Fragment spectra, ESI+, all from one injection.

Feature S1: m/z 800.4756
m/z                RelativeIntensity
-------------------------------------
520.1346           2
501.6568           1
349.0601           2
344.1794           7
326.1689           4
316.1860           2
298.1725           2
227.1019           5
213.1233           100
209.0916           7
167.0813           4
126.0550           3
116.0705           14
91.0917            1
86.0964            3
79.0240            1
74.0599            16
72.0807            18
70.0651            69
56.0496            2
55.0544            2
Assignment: Small ions: 116.0705 C5H10NO2+, 74.0599 C3H8NO+, 72.0807 C4H10N+, 70.0651 C4H8N+. Often a marker: 70.0651 (proline immonium); isomers are possible. It comes off at 228 s.

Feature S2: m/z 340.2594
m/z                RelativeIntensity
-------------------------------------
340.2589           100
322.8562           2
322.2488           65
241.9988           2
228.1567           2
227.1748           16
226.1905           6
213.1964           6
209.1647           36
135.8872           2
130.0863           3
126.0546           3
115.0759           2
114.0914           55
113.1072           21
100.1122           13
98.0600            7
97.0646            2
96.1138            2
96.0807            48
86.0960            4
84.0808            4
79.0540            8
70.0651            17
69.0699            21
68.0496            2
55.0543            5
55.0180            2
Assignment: Precursor loses H2O to 322.2488. Fragments: 322.2488 C18H32N3O2+, 114.0914 C6H12NO+, 96.0807 C6H10N+. Likely O=C1CCCCCNC(=O)CCCCCNC(=O)CCCCCN1 (C18H33N3O3, [M+H]+). (p = 0.74). It comes off at 234 s.
Chance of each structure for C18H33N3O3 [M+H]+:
0.74 O=C1CCCCCNC(=O)CCCCCNC(=O)CCCCCN1
0.26 none of these

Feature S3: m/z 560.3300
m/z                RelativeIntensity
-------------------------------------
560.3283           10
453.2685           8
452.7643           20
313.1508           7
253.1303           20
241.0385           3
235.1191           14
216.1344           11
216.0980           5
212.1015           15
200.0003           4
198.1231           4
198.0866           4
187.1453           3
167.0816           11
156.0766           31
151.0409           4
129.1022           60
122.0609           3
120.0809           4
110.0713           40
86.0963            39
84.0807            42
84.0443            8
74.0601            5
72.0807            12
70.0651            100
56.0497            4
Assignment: Small ions: 129.1022 C6H13N2O+, 110.0713 C5H8N3+, 86.0963 C5H12N+, 84.0807 C5H10N+, 70.0651 C4H8N+. Often a marker: 110.0713 (histidine immonium), 86.0963 (leucine or isoleucine immonium), 84.0807 (lysine or pipecolate immonium); isomers are possible. Candidate ion formulas, none certain: C28H47N3NaO7+ (88% of fragment height). It comes off at 230 s.

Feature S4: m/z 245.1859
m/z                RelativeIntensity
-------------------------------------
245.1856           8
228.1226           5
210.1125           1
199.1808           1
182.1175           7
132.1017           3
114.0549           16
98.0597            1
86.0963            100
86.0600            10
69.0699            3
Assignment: Fragments: 114.0549 C5H8NO2+, 86.0963 C5H12N+. [M+H]+ of C12H24N2O3; probably Leucylleucine, CC(C)CC(N)C(=O)NC(CC(C)C)C(=O)O or a near isomer. (p = 0.73). It comes off at 233 s.
Chance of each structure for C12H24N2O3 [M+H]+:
0.11 Leucylleucine, CC(C)CC(N)C(=O)NC(CC(C)C)C(=O)O
0.05 Isoleucylisoleucine, CCC(C)C(N)C(=O)NC(C(=O)O)C(C)CC
0.04 H-Leu-Ile-OH, CCC(C)C(NC(=O)C(N)CC(C)C)C(=O)O
0.80 none of these

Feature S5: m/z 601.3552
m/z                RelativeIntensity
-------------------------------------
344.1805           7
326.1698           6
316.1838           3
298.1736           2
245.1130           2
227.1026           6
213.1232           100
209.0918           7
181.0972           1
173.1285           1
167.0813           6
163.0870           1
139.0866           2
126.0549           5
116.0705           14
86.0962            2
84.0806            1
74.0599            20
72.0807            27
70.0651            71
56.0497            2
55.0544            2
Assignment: Fragments: 344.1805 C15H26N3O6+, 213.1232 C10H17N2O3+, 116.0705 C5H10NO2+, 74.0599 C3H8NO+, 72.0807 C4H10N+, 70.0651 C4H8N+. Ion formula probably C27H49N6O9+. (p = 0.88). It comes off at 229 s.

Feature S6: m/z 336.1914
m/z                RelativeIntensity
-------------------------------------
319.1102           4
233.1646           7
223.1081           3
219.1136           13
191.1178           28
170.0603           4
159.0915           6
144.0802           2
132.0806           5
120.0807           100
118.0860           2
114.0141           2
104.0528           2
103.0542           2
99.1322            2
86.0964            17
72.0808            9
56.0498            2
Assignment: Main product ions: 191.1178 C11H15N2O+, 120.0807 C8H10N+, 86.0964 C5H12N+. [M+H]+ of C17H25N3O4; a weak lead is Ala-Phe-Val, CC(N)C(=O)NC(Cc1ccccc1)C(=O)NC(C(=O)O)C(C)C or something close to it. (p = 0.51). It comes off at 229 s.

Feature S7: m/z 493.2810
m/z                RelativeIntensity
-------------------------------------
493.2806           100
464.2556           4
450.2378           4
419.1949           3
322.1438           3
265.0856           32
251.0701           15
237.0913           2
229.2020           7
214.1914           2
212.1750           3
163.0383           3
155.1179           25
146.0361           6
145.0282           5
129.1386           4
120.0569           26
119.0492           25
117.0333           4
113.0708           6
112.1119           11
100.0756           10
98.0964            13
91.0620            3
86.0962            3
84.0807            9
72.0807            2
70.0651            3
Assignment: Fragments: 265.0856 C17H13O3+, 251.0701 C16H11O3+, 155.1179 C8H15N2O+, 119.0492 C8H7O+, 112.1119 C7H14N+, 98.0964 C6H12N+. C28H37N4O4+; most likely C28H36N4O4 as [M+H]+. No structure assigned. (p = 0.77). It comes off at 232 s.
Chance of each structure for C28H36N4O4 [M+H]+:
0.24 O=C1C2c3cc(ccc3OC2c2ccc(O)cc2)C2CC(O)=NCCCN1CCCCNCCCN2
0.20 O=C1CC2NCCCNCCCCN(CCCN1)C(=O)C=Cc1ccc(O)c(c1)Oc1ccc2cc1
0.06 O=C1CC2NCCCNCCCCN(CCCN1)C(=O)C1c3c(cccc32)OC1c1ccc(O)cc1
0.03 O=C1CC2NCCCCNCCCN(CCCN1)C(=O)C1c3cc2ccc3OC1c1ccc(O)cc1
0.47 none of these

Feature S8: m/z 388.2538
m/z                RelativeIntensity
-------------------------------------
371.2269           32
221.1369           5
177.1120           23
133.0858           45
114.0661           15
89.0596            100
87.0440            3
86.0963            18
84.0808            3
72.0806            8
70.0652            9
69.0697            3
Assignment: Precursor loses NH3 to 371.2269. Fragments: 371.2269 C16H35O9+, 177.1120 C8H17O4+, 133.0858 C6H13O3+, 89.0596 C4H9O2+. Likely Octaethylene glycol, OCCOCCOCCOCCOCCOCCOCCOCCO (C16H34O9, [M+NH4]+). (p = 0.90). It comes off at 232 s.
Chance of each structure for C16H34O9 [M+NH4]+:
0.90 Octaethylene glycol, OCCOCCOCCOCCOCCOCCOCCOCCO
0.10 none of these

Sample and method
Organism: Mus musculus
MS platform: Q Exactive
Preparation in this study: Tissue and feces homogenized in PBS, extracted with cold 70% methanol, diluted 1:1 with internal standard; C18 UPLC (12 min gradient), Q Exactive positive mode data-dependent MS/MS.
Extract: 70% methanol
Material: feces
Genotype: Baat knockout
Study: BAAT knockout mouse metabolome
